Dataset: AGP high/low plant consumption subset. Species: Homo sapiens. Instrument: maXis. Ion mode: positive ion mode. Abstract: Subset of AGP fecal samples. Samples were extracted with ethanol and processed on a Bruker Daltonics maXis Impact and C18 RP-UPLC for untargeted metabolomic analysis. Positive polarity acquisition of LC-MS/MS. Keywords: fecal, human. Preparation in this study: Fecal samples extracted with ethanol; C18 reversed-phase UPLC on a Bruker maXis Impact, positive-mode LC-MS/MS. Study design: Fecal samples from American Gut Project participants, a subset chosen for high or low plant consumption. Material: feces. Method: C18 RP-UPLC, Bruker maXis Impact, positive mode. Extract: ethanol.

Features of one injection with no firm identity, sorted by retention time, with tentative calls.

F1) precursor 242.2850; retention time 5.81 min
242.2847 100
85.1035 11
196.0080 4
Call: Tentative composition C16H36N+. A better scan would help confirm this.

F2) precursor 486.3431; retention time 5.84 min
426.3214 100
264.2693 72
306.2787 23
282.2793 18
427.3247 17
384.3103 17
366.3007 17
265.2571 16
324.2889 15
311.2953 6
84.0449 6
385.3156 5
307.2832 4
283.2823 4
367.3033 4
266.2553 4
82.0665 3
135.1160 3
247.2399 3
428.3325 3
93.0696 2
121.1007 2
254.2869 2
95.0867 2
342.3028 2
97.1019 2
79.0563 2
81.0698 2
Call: The ion is C26H48NO7+. A better scan would help confirm this.

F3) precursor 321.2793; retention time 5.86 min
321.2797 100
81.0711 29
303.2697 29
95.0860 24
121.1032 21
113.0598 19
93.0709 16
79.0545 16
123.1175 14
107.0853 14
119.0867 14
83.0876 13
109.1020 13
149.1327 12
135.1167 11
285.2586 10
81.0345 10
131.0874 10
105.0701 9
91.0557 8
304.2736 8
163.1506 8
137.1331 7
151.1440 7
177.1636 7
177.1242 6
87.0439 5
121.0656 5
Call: A weak lead: FA 21:3, C21H36O2, [M+H]+.
Peak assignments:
79.0545 C6H7+
81.0345 C5H5O+
81.0711 C6H9+
87.0439 C4H7O2+
93.0709 C7H9+
95.0860 C7H11+
105.0701 C8H9+
107.0853 C8H11+
109.1020 C8H13+
113.0598 C6H9O2+
119.0867 C9H11+
121.0656 C8H9O+
123.1175 C9H15+
135.1167 C10H15+
137.1331 C10H17+
149.1327 C11H17+
177.1636 C13H21+
285.2586 C21H33+ (2 H2O lost)
303.2697 C21H35O+ (H2O lost)
321.2797 C21H37O2+ precursor

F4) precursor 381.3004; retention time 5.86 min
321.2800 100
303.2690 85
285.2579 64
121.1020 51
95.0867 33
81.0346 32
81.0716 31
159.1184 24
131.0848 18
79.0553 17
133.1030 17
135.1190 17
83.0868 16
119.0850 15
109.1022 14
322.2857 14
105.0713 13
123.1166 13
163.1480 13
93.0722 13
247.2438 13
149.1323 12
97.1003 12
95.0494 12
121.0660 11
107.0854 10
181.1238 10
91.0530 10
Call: Tentative composition C23H41O4+.
Peak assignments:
79.0553 C6H7+
81.0346 C5H5O+
83.0868 C6H11+
95.0494 C6H7O+
95.0867 C7H11+
107.0854 C8H11+
109.1022 C8H13+
121.0660 C8H9O+
121.1020 C9H13+
123.1166 C9H15+
149.1323 C11H17+
159.1184 C12H15+
163.1480 C12H19+
181.1238 C11H17O2+
247.2438 C18H31+
303.2690 C21H35O+ (C2H6O3 lost)
321.2800 C21H37O2+ (C2H4O2 lost)
Candidates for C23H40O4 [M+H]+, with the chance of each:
Persin, CCCCCC=CCC=CCCCCCCCC(=O)CC(O)COC(C)=O 16%
none of these 84%

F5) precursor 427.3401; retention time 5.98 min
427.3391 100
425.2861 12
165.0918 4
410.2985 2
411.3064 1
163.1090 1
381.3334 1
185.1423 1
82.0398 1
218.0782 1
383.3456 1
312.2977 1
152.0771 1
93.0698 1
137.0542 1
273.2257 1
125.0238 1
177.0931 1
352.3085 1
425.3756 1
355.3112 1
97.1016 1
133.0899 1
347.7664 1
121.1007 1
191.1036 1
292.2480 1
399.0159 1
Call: Tentative composition C23H48NaO5+. This ion alone may not settle the call.

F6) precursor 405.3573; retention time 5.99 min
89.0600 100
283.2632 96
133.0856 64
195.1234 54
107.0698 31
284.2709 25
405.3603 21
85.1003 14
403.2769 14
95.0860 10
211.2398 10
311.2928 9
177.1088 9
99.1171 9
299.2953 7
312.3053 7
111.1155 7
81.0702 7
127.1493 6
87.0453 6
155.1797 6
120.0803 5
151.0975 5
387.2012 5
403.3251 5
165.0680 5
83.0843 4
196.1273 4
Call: Tentatively 2-[2-[2-(2-pentadecoxyethoxy)ethoxy]ethoxy]ethanol, CCCCCCCCCCCCCCCOCCOCCOCCOCCO or a related isomer (C23H48O5, [M+H]+). Likely class: Organooxygen compounds. A better scan would help confirm this.
Peak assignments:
81.0702 C6H9+
87.0453 C4H7O2+
95.0860 C7H11+
99.1171 C7H15+
107.0698 C4H11O3+
127.1493 C9H19+
151.0975 C6H15O4+
155.1797 C11H23+
195.1234 C8H19O5+
299.2953 C19H39O2+
405.3603 C23H49O5+ precursor
Candidates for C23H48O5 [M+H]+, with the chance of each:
2-[2-[2-(2-pentadecoxyethoxy)ethoxy]ethoxy]ethanol, CCCCCCCCCCCCCCCOCCOCCOCCOCCO 62%
none of these 38%

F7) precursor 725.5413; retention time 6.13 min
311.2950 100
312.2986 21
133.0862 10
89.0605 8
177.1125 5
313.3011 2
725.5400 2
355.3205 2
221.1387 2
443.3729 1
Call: Tentatively CCCCCCCCCCCCCCCCCC(=O)OCCOCCOCCOCCOCCOCCOCCOCCOCCOCCO or a related isomer (C38H76O12, [M+H]+).
Peak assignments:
89.0605 C4H9O2+
133.0862 C6H13O3+
177.1125 C8H17O4+
311.2950 C20H39O2+
725.5400 C38H77O12+ precursor
Candidates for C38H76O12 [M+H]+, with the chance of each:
CCCCCCCCCCCCCCCCCC(=O)OCCOCCOCCOCCOCCOCCOCCOCCOCCOCCO 58%
none of these 42%

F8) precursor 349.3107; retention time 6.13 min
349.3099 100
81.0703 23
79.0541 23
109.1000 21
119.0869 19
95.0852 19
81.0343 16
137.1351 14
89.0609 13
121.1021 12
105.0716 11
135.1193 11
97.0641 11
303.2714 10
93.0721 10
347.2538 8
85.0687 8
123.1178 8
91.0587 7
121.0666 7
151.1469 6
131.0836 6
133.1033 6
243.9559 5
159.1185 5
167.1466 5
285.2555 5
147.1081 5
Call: The ion is C23H41O2+.

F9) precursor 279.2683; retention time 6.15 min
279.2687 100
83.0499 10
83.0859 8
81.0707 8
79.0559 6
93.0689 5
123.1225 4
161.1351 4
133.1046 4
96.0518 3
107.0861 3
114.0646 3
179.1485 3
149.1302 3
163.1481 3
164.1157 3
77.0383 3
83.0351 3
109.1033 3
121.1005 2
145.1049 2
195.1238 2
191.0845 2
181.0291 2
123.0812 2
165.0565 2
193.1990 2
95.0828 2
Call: The ion is C19H35O+.

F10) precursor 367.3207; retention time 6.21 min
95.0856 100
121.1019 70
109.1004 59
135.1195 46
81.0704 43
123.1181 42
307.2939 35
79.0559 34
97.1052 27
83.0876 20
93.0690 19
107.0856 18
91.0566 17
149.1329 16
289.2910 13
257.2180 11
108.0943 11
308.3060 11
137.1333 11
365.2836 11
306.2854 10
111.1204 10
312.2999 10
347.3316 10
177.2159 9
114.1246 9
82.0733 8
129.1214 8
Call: The ion is C23H43O3+. A better scan would help confirm this.
Peak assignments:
81.0704 C6H9+
95.0856 C7H11+
107.0856 C8H11+
121.1019 C9H13+
123.1181 C9H15+
137.1333 C10H17+
149.1329 C11H17+
289.2910 C21H37+ (C2H6O3 lost)

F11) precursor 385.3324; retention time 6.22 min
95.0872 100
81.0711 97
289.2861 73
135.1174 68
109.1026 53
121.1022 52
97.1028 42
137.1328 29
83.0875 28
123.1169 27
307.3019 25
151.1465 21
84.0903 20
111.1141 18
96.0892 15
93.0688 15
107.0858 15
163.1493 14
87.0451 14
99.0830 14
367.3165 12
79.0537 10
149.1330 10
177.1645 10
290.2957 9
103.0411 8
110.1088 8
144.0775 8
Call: Tentative composition C23H45O4+. This ion alone may not settle the call.

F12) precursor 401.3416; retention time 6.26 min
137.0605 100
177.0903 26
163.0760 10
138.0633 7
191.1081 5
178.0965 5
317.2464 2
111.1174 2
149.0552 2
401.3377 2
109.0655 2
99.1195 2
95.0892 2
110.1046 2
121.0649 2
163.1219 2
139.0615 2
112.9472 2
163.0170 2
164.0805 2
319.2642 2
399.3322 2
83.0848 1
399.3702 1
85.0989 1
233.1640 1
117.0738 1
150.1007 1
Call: Ranked ion formulas (unconfirmed): C27H45O2+, score 0.73. Assuming C27H45O2+: fragment formulas: 191.1081 C12H15O2+, 163.0760 C10H11O2+, 137.0605 C8H9O2+.

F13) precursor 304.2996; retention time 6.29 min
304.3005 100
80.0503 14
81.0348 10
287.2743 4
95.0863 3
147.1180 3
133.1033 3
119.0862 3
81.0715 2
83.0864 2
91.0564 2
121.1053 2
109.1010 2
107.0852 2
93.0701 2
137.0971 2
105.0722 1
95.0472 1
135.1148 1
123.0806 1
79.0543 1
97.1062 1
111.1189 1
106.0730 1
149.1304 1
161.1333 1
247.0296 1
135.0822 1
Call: Tentative composition C21H38N+.
Peak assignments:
79.0543 C6H7+
80.0503 C5H6N+
83.0864 C6H11+
93.0701 C7H9+
95.0863 C7H11+
107.0852 C8H11+
109.1010 C8H13+
119.0862 C9H11+
147.1180 C11H15+
161.1333 C12H17+
287.2743 C21H35+ (NH3 lost)
304.3005 C21H38N+ precursor

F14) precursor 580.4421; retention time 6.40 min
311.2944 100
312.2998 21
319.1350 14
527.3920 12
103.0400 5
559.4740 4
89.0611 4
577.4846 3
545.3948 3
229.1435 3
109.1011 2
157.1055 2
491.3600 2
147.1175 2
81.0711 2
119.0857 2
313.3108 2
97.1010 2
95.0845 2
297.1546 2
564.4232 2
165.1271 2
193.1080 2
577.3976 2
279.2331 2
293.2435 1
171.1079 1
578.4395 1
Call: Tentative composition C30H62NO9+.

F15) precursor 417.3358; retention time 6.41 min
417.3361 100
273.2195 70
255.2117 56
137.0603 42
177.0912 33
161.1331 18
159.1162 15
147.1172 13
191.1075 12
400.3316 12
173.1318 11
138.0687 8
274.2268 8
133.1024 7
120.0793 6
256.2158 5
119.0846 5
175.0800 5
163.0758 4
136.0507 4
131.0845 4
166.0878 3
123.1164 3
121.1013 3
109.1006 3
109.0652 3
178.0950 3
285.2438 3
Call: The ion is C27H45O3+. Likely class: Prenol lipids.
Peak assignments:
109.0652 C7H9O+
121.1013 C9H13+
123.1164 C9H15+
133.1024 C10H13+
137.0603 C8H9O2+
138.0687 C8H10O2+•
147.1172 C11H15+
161.1331 C12H17+
163.0758 C10H11O2+
177.0912 C11H13O2+
191.1075 C12H15O2+
255.2117 C19H27+
417.3361 C27H45O3+ precursor

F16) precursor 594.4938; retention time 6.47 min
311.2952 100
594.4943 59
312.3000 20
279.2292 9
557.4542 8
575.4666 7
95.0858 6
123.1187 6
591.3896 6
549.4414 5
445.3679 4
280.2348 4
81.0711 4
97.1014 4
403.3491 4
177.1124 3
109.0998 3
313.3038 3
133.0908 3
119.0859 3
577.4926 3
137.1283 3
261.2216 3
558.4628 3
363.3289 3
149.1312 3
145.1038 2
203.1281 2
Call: Fragments with one fitting formula: 95.0858 C7H11+. Ranked ion formulas (unconfirmed): C32H68NO8+, score 0.19.

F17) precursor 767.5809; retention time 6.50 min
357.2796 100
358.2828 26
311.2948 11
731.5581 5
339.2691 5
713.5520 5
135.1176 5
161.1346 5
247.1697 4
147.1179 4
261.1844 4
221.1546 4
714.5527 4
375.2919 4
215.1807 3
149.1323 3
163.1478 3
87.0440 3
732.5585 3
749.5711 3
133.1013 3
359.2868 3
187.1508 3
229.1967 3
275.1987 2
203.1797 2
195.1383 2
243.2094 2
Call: Tentatively CC(CCC(=O)OC1CCC2(C)C(CCC3C2CC(O)C2(C)C(C(C)CCC(=O)O)CCC32)C1)C1CCC2C3CCC4CC(O)CCC4(C)C3CC(O)C12C or a related isomer (C48H78O7, [M+H]+).
Peak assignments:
135.1176 C10H15+
147.1179 C11H15+
221.1546 C14H21O2+
247.1697 C16H23O2+
311.2948 C20H39O2+
339.2691 C24H35O+
357.2796 C24H37O2+
713.5520 C48H73O4+ (3 H2O lost)
Candidates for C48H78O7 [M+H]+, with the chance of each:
CC(CCC(=O)OC1CCC2(C)C(C1)CC(O)C1C2CCC2(C)C(C(C)CCC(=O)O)CCC12)C1CCC2C3C(O)CC4CC(O)CCC4(C)C3CCC12C 12%
CC(CCC(=O)OC1CCC2(C)C(CCC3C2CC(O)C2(C)C(C(C)CCC(=O)O)CCC32)C1)C1CCC2C3CCC4CC(O)CCC4(C)C3CC(O)C12C 8%
CC(CCC(=O)O)C1CCC2C3C(O)CC4CC(OC(=O)CCC(C)C5CCC6C7CCC8CC(O)CCC8(C)C7CC(O)C56C)CCC4(C)C3CCC12C 3%
CC(CCC(=O)OC1CCC2(C)C(C1)CC(O)C1C2CCC2(C)C(C(C)CCC(=O)O)CCC12)C1CCC2C3CC(O)C4CC(O)CCC4(C)C3CCC12C 3%
CC(CCC(=O)OC1CC2CC(O)CCC2(C)C2CCC3(C)C(C(C)CCC(=O)O)CCC3C12)C1CCC2C3C(O)CC4CC(O)CCC4(C)C3CCC12C 3%
none of these 71%

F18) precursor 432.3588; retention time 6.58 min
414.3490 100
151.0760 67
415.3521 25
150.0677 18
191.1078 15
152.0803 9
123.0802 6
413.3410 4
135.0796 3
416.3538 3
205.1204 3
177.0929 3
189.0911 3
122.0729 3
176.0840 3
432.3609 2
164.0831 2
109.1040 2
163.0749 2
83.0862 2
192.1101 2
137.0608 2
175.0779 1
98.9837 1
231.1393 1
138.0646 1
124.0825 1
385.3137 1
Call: Mass differences fit H2O to 414.3490. Ranked ion formulas (unconfirmed): C26H46N3O2+, score 0.89. Top candidate: [M+H]+ of C26H45N3O2. Assuming C26H46N3O2+: fragments: 414.3490 C26H44N3O+, 191.1078 C12H15O2+, 151.0760 C9H11O2+, 150.0677 C7H8N3O+, 123.0802 C8H11O+.

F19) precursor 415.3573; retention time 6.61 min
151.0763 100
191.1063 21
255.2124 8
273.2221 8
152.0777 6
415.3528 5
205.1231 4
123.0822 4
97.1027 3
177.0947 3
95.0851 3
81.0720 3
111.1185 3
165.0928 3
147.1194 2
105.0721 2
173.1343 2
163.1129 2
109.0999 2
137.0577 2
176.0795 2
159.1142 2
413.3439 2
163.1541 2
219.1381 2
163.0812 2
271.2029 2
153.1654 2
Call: Tentative composition C28H47O2+. This spectrum alone may not be enough to confirm it.
Peak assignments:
151.0763 C9H11O2+
205.1231 C13H17O2+
255.2124 C19H27+
273.2221 C19H29O+
